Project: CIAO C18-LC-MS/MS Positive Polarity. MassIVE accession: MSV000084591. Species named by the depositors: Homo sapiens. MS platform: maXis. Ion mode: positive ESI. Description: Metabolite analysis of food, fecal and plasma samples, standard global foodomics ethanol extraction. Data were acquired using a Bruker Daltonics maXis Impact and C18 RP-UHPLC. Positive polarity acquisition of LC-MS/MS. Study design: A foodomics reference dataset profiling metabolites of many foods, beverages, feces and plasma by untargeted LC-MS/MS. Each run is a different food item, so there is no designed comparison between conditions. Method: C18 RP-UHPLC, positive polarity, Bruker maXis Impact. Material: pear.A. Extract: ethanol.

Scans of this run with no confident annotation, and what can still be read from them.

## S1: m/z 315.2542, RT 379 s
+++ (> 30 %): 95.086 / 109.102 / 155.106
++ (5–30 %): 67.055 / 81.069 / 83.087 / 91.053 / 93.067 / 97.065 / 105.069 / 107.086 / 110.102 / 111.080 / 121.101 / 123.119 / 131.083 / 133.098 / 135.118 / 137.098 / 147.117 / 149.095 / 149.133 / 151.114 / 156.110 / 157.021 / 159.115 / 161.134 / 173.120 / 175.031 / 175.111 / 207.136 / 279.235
Likely formula C18H34O4 ([M+H]+, ion C18H35O4+).
Peak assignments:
155.106 C9H15O2+
149.133 C11H17+
149.095 C10H13O+
147.117 C11H15+
135.118 C10H15+
121.101 C9H13+
111.080 C7H11O+
109.102 C8H13+
107.086 C8H11+
105.069 C8H9+
97.065 C6H9O+
95.086 C7H11+
81.069 C6H9+
67.055 C5H7+

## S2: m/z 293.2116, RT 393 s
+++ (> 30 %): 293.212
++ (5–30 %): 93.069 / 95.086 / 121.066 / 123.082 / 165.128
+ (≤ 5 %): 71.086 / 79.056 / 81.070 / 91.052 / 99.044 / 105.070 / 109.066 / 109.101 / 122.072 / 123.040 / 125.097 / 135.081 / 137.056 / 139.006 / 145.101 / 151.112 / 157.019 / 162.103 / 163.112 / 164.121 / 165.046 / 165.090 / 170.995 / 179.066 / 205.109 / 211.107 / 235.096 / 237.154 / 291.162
Best ion formula, uncertain: C18H29O3+.

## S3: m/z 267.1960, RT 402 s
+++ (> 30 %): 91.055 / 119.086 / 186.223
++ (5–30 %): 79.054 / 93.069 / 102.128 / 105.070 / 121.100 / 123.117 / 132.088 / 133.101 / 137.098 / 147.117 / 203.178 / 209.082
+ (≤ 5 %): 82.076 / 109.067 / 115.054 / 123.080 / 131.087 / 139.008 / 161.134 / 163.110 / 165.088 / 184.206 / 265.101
Best ion formula, uncertain: C16H27O3+.
Peak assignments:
147.117 C11H15+
133.101 C10H13+
131.087 C10H11+
123.117 C9H15+
123.080 C8H11O+
121.100 C9H13+
119.086 C9H11+
115.054 C9H7+
105.070 C8H9+
91.055 C7H7+
79.054 C6H7+

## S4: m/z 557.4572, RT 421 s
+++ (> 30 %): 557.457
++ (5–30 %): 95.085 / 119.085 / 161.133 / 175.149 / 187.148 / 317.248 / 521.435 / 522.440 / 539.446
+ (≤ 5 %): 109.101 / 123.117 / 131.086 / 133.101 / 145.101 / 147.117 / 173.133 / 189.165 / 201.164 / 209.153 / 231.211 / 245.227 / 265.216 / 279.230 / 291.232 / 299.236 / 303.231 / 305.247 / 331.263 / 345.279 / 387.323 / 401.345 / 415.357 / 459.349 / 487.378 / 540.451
Best ion formula, uncertain: C36H61O4+.
Peak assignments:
557.457 C36H61O4+ precursor
539.446 C36H59O3+ (loss of H2O)
521.435 C36H57O2+ (loss of 2 H2O)
487.378 C31H51O4+ (loss of C5H10)
459.349 C29H47O4+ (loss of C7H14)
415.357 C28H47O2+
345.279 C23H37O2+
331.263 C22H35O2+
317.248 C21H33O2+
305.247 C20H33O2+
303.231 C20H31O2+
299.236 C21H31O+
291.232 C19H31O2+
265.216 C17H29O2+
245.227 C18H29+
231.211 C17H27+
209.153 C13H21O2+
201.164 C15H21+
187.148 C14H19+
175.149 C13H19+
173.133 C13H17+
161.133 C12H17+
147.117 C11H15+
145.101 C11H13+
133.101 C10H13+
131.086 C10H11+
123.117 C9H15+
119.085 C9H11+
109.101 C8H13+
95.085 C7H11+

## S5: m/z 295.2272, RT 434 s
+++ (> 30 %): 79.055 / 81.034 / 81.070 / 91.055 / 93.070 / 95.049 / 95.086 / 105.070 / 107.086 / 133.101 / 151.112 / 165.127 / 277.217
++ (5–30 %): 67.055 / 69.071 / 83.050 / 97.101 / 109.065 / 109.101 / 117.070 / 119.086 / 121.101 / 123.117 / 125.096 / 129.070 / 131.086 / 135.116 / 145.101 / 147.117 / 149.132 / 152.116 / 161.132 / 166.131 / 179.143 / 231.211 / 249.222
Tentatively the lipid FA 18:3;O (C18H30O3, [M+H]+).
Peak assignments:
277.217 C18H29O2+ (loss of H2O)
249.222 C17H29O+ (loss of CH2O2)
231.211 C17H27+ (loss of CH2O2 + H2O)
179.143 C12H19O+
165.127 C11H17O+
161.132 C12H17+
151.112 C10H15O+
149.132 C11H17+
147.117 C11H15+
145.101 C11H13+
135.116 C10H15+
133.101 C10H13+
131.086 C10H11+
129.070 C10H9+
125.096 C8H13O+
123.117 C9H15+
121.101 C9H13+
119.086 C9H11+
117.070 C9H9+
109.101 C8H13+
109.065 C7H9O+
107.086 C8H11+
105.070 C8H9+
97.101 C7H13+
95.086 C7H11+
95.049 C6H7O+
93.070 C7H9+
91.055 C7H7+
83.050 C5H7O+
81.070 C6H9+
81.034 C5H5O+
79.055 C6H7+
69.071 C5H9+
67.055 C5H7+

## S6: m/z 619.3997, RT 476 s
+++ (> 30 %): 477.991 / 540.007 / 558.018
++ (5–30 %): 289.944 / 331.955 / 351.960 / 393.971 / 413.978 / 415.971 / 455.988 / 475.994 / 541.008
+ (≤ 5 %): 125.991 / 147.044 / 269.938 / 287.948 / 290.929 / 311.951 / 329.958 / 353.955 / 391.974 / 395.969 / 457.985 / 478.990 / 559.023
Best ion formula, uncertain: C39H55O6+. The call may need more than this one scan. Much of the strong signal is not assigned to this ion.

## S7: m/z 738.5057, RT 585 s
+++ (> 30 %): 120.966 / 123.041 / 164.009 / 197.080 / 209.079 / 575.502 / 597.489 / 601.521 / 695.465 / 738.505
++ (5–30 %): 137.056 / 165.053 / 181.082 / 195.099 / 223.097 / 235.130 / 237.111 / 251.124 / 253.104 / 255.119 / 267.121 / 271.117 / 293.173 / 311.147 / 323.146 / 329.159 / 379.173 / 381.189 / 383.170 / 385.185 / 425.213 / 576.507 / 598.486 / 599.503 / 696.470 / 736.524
Likely formula C39H74NO8P ([M+Na]+, ion C39H74NNaO8P+). Likely class: Glycerophospholipids.
Peak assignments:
738.505 C39H74NNaO8P+ precursor
695.465 C37H69NaO8P+ (loss of C2H5N)
599.503 C37H68NaO4+
267.121 C12H20NaO5+
255.119 C11H20NaO5+
253.104 C11H18NaO5+
235.130 C12H20NaO3+
223.097 C12H15O4+
197.080 C8H14NaO4+
195.099 C9H16NaO3+
165.053 C7H10NaO3+
164.009 C2H8NNaO4P+

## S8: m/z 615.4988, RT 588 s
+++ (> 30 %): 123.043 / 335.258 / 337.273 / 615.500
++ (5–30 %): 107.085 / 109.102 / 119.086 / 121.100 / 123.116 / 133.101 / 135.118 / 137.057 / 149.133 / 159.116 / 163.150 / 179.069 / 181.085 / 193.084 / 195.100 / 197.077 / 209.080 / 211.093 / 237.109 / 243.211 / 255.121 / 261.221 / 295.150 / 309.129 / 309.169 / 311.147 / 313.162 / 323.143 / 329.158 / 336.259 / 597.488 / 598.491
Likely formula C39H66O5 ([M+H]+, ion C39H67O5+).

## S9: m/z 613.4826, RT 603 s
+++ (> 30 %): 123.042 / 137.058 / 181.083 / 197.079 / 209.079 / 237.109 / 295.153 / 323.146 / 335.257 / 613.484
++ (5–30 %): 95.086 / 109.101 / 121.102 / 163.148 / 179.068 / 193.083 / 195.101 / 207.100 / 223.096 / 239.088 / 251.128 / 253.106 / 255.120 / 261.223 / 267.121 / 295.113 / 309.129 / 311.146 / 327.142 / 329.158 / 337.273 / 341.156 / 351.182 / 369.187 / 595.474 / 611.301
Composition C39H65O5+; not identified further. This scan alone may not settle the call.

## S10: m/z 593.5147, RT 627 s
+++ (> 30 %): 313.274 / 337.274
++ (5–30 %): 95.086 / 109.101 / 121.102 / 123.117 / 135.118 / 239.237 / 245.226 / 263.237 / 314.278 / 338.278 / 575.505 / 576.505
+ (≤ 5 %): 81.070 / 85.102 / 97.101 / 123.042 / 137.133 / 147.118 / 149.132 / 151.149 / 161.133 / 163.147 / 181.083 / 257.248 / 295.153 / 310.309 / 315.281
Best ion formula, uncertain: C37H69O5+.
Peak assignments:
575.505 C37H67O4+ (loss of H2O)
337.274 C21H37O3+
313.274 C19H37O3+
263.237 C18H31O+
257.248 C16H33O2+
245.226 C18H29+
239.237 C16H31O+
161.133 C12H17+
149.132 C11H17+
135.118 C10H15+
123.117 C9H15+
121.102 C9H13+
109.101 C8H13+
95.086 C7H11+

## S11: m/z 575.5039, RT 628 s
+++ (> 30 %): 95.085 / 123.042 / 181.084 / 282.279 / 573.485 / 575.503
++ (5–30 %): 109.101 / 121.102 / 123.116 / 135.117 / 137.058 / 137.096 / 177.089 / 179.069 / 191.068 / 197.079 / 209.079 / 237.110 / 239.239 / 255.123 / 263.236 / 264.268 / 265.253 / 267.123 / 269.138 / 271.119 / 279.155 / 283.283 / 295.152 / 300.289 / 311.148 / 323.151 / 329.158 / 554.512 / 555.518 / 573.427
Best ion formula, uncertain: C37H67O4+. Another ion of the same compound would help confirm this.

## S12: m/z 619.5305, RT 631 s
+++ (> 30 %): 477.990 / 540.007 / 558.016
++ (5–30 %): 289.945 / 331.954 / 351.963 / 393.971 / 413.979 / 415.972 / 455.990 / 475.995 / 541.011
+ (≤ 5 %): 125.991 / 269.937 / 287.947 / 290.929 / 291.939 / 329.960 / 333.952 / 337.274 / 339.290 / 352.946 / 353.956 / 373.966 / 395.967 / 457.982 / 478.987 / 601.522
Best ion formula, uncertain: C39H71O5+. Much of the strong signal is not assigned to this ion.

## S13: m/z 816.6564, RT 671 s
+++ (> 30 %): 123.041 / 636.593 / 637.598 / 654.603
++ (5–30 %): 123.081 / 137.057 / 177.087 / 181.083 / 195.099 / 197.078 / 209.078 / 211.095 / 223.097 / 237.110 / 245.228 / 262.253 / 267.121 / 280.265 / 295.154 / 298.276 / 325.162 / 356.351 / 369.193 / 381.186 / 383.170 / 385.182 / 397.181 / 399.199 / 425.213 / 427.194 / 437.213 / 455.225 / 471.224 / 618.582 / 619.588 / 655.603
Probably HexCer 40:1;O4, C46H89NO10, as [M+H]+.
Peak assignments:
655.603 C44H79O3+
654.603 C40H80NO5+
636.593 C40H78NO4+
618.582 C40H76NO3+
383.170 C19H27O8+
369.193 C19H29O7+
356.351 C22H46NO2+
295.154 C16H23O5+
280.265 C18H34NO+
262.253 C18H32N+
223.097 C12H15O4+
123.081 C8H11O+

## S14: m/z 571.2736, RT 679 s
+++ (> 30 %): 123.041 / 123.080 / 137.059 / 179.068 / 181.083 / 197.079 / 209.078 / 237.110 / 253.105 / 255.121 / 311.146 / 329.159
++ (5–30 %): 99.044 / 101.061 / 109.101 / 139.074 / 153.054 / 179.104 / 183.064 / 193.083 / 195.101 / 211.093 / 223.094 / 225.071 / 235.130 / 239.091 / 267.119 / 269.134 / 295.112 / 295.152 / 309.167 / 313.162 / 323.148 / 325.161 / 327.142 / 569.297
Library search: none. Formula: undetermined. By mass alone: 109.101 C8H13+.

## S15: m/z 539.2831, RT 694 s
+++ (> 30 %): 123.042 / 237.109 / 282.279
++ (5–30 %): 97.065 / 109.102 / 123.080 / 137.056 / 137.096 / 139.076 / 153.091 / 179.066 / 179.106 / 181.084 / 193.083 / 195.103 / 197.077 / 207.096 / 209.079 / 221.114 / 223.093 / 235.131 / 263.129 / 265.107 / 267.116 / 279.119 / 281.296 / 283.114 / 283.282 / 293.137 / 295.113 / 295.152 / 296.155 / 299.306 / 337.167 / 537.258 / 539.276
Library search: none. Formula: undetermined. By mass alone: 139.076 C8H11O2+, 109.102 C8H13+, 97.065 C6H9O+.

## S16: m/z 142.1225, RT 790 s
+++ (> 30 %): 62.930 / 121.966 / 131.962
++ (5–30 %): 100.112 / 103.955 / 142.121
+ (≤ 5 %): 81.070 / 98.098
Best ion formula, uncertain: C8H16NO+. Much of the strong signal is not assigned to this ion.

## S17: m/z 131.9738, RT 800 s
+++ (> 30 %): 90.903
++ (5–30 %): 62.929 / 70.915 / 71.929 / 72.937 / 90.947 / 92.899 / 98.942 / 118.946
Reads as inorganic or metal-containing ion.
